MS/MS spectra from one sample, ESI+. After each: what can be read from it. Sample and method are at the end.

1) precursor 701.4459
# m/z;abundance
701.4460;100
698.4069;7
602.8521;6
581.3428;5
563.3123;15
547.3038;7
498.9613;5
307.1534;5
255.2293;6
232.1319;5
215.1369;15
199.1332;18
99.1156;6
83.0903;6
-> Tentative composition C35H66NaO12+. Another ion of the same compound would help confirm this. Retention 420 s.

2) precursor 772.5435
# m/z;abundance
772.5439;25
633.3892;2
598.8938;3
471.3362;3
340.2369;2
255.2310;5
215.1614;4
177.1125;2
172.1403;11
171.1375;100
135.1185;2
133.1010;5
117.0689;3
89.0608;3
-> Tentative composition C38H78NO14+. Estimated probability 0.52. Retention 420 s.
Structure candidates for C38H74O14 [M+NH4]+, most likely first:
- CCCCCCCC(=O)OCCOCCOCCOCCOCCOCCOCCOCCOCCOCCOCCOC(=O)CCCCCCC (27%)
- CCCCC(CC)C(=O)OCCOCCOCCOCCOCCOCCOCCOCCOCCOCCOCCOC(=O)C(CC)CCCC (14%)
- CCCCCCCC(=O)OCCOCCOCCOCCOCCOCCOCCOCCOCCOCCOCCOC(=O)C(CC)CCCC (7%)
- something else (52%)
Peak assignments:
- 133.1010 C10H13+
- 171.1375 C10H19O2+
- 255.2310 C16H31O2+
- 772.5439 C38H78NO14+ precursor

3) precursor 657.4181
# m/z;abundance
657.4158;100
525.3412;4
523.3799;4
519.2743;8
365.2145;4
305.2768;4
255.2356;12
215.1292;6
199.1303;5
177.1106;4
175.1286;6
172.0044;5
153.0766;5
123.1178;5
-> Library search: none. No formula scored well. Retention 421 s.

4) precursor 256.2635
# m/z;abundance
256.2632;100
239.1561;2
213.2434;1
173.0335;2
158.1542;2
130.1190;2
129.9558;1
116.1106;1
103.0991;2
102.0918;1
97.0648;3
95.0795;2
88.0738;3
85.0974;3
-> Likely formula C16H33NO ([M+H]+, ion C16H34NO+). Retention 422 s.

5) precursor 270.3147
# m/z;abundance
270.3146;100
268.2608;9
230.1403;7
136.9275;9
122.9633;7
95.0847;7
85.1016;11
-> Composition C18H40N+; not identified further. Retention 423 s.

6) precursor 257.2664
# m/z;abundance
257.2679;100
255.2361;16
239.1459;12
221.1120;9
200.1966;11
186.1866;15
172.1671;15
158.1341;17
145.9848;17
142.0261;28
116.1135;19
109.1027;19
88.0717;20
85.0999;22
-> Tentative composition C16H34NO+. What was isolated is the M+1 isotope of that ion. Retention 423 s.

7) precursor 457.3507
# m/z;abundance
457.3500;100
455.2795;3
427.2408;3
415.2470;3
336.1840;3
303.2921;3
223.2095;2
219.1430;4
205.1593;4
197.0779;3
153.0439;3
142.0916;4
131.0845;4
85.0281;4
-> Tentative composition C26H49O6+. This scan alone may not settle the call. Retention 439 s.

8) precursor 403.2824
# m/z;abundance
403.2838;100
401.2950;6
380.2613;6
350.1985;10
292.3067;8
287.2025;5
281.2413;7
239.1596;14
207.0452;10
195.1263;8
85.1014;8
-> Tentative composition C23H40NaO4+. Another ion of the same compound would help confirm this. Retention 439 s.

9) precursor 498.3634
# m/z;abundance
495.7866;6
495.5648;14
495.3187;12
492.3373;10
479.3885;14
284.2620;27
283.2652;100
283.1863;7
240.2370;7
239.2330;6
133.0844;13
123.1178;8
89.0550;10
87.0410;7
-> Tentative composition C28H52NO4S+. This scan alone may not settle the call. Retention 439 s.

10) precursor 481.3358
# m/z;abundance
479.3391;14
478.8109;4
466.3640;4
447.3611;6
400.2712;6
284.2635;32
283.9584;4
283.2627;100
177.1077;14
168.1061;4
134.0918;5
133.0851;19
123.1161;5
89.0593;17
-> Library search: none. No formula scored well. Low-mass fragments fit 123.1161 C9H15+, 89.0593 C4H9O2+. Commonly read as 89.0593 (polyethylene glycol unit), though other structures fit. Retention 440 s.

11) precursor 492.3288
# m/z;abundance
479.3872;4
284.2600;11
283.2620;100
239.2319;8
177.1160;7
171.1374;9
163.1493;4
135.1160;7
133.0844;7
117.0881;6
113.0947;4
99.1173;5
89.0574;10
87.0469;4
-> Tentative composition C28H46NO6+. This scan alone may not settle the call. Estimated probability 0.76. Retention 441 s.
Peak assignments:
- 99.1173 C7H15+
- 135.1160 C10H15+
- 171.1374 C10H19O2+
- 283.2620 C18H35O2+

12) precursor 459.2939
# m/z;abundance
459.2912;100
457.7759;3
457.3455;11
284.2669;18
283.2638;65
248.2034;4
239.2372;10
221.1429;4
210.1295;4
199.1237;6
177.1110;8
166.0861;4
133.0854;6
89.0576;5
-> Tentative composition C24H43O8+. This scan alone may not settle the call. Estimated probability 0.67. Retention 443 s.
Peak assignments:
- 133.0854 C6H13O3+
- 177.1110 C8H17O4+
- 239.2372 C16H31O+
- 283.2638 C18H35O2+
- 459.2912 C24H43O8+ precursor

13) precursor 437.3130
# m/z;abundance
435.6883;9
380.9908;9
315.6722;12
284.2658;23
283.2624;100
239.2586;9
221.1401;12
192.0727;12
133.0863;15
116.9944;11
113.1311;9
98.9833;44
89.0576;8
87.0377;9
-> Tentative composition C28H41N2O2+. This scan alone may not settle the call. Retention 444 s.

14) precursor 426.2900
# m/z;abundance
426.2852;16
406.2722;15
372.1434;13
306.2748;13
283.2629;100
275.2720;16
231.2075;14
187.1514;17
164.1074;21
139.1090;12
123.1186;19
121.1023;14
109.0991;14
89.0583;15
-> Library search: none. No formula scored well. Low-mass fragments fit 164.1074 C10H14NO+. Retention 444 s.

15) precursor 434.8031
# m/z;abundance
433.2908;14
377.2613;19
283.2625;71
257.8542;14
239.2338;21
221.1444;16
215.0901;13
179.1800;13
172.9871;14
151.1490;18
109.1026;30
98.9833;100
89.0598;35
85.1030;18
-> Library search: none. No formula scored well. Low-mass fragments fit 89.0598 C4H9O2+. Commonly read as 89.0598 (polyethylene glycol unit), though other structures fit. Retention 445 s.

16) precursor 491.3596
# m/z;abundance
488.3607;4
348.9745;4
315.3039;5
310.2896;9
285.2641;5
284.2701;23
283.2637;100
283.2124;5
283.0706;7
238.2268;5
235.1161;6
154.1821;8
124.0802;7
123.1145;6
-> Tentatively CCCCCCCCCCCCCCCC(=O)OCCOCCOCCOCCOCC(=O)O or a related isomer (C26H50O8, [M+H]+). This scan alone may not settle the call. Estimated probability 0.66. Retention 449 s.
Structure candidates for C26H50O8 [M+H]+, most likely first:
- CCCCCCCCCCCCCCCC(=O)OCCOCCOCCOCCOCC(=O)O (66%)
- something else (34%)
Peak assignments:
- 235.1161 C10H19O6+
- 283.2637 C18H35O2+
- 315.3039 C23H39+

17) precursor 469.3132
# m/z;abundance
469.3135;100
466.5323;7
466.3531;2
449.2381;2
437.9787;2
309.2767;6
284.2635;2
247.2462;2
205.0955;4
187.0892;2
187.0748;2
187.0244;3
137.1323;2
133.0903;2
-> Tentative composition C24H46NaO7+. Another ion of the same compound would help confirm this. Retention 449 s.

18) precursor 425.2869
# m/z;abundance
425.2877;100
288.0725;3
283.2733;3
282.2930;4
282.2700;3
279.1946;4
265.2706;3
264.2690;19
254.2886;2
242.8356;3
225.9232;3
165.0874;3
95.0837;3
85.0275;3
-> Composition C22H42NaO6+; not identified further. This scan alone may not settle the call. Retention 450 s.

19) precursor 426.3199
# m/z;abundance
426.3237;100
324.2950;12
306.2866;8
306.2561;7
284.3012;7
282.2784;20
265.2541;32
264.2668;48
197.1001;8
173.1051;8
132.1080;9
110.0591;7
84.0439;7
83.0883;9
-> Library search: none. No formula scored well. Losses from the precursor: C6H10O5 to 264.2668. Low-mass fragments fit 84.0439 C4H6NO+. Retention 452 s.

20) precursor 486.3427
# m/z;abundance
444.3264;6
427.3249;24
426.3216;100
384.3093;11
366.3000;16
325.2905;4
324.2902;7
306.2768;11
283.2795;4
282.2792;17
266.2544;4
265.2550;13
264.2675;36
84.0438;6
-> Tentatively [(2S,3S,4R)-2-acetamido-3,4-diacetyloxyoctadecyl] acetate, CCCCCCCCCCCCCCC(OC(C)=O)C(OC(C)=O)C(COC(C)=O)NC(C)=O or a related isomer (C26H47NO7, [M+H]+). Estimated probability 0.59. Retention 453 s.
Structure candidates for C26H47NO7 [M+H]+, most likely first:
- [(2S,3S,4R)-2-acetamido-3,4-diacetyloxyoctadecyl] acetate, CCCCCCCCCCCCCCC(OC(C)=O)C(OC(C)=O)C(COC(C)=O)NC(C)=O (59%)
- CC(=O)NC(COC(C)=O)C(OC(C)=O)C(CCCCCCCCCCCC(C)C)OC(C)=O (in silico) (5%)
- something else (36%)
Peak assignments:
- 84.0438 C4H6NO+
- 264.2675 C18H34N+
- 282.2792 C18H36NO+
- 306.2768 C20H36NO+
- 324.2902 C20H38NO2+
- 366.3000 C22H40NO3+
- 384.3093 C22H42NO4+
- 426.3216 C24H44NO5+ loss of C2H4O2

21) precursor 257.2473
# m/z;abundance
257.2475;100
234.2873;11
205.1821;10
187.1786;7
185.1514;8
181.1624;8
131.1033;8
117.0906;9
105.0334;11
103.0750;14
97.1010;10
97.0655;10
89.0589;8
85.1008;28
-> Likely formula C16H32O2 ([M+H]+, ion C16H33O2+). Retention 455 s.

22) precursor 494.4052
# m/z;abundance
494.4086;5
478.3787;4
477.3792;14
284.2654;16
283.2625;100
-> Composition C26H56NO7+; not identified further. Much of the strong signal is not assigned to this ion. Retention 455 s.

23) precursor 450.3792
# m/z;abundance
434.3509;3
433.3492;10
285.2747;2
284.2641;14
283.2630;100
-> Composition C24H52NO6+; not identified further. Much of the strong signal is not assigned to this ion. Retention 456 s.

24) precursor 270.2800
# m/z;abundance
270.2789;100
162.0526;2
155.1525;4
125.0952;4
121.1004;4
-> Composition C17H36NO+; not identified further. This scan alone may not settle the call. Estimated probability 0.95. Retention 458 s.
Peak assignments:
- 121.1004 C9H13+
- 125.0952 C8H13O+
- 270.2789 C17H36NO+ precursor

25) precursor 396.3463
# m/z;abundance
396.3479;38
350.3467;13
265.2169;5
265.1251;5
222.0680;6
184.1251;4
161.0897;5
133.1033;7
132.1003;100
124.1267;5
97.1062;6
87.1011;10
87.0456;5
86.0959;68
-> Composition C24H46NO3+; not identified further. This scan alone may not settle the call. Retention 459 s.

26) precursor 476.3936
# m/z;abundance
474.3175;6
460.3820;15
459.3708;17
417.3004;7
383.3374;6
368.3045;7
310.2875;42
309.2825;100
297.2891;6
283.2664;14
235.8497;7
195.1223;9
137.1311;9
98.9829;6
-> Likely formula C26H50O6 ([M+NH4]+, ion C26H54NO6+). Much of the strong signal is not assigned to this ion. Retention 463 s.

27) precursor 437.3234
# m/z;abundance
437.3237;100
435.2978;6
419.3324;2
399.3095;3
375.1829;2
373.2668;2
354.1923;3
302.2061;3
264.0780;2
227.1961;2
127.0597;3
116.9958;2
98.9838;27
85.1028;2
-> Tentative composition C24H46NaO5+. Another ion of the same compound would help confirm this. Estimated probability 0.69. Retention 464 s.

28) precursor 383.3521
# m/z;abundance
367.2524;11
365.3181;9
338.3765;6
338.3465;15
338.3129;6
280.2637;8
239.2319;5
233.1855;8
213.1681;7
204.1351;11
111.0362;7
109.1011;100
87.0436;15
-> Tentative composition C24H47O3+. Estimated probability 0.81. Retention 469 s.
Structure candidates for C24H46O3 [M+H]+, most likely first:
- 4-(oxolan-2-yl)butan-2-yl hexadecanoate, CCCCCCCCCCCCCCCC(=O)OC(C)CCC1CCCO1 (9%)
- CCCCCCCCCCCCCCCC(=O)OC(C)C1CCC(O)CC1 (in silico) (7%)
- something else (84%)
Peak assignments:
- 87.0436 C4H7O2+
- 109.1011 C8H13+

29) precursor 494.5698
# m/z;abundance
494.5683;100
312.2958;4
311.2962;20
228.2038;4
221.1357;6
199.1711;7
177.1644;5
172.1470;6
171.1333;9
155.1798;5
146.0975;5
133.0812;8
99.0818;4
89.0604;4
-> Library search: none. No formula scored well. Low-mass fragments fit 155.1798 C11H23+, 89.0604 C4H9O2+. Commonly read as 89.0604 (polyethylene glycol unit), though other structures fit. Retention 472 s.

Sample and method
Organism: Homo sapiens
MS platform: maXis impact HD
Preparation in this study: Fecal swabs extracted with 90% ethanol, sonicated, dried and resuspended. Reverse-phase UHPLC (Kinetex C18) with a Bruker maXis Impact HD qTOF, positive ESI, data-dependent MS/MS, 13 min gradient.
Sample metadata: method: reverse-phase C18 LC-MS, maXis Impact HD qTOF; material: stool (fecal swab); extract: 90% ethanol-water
Dataset: American Gut Phase 1 - Metabolomics
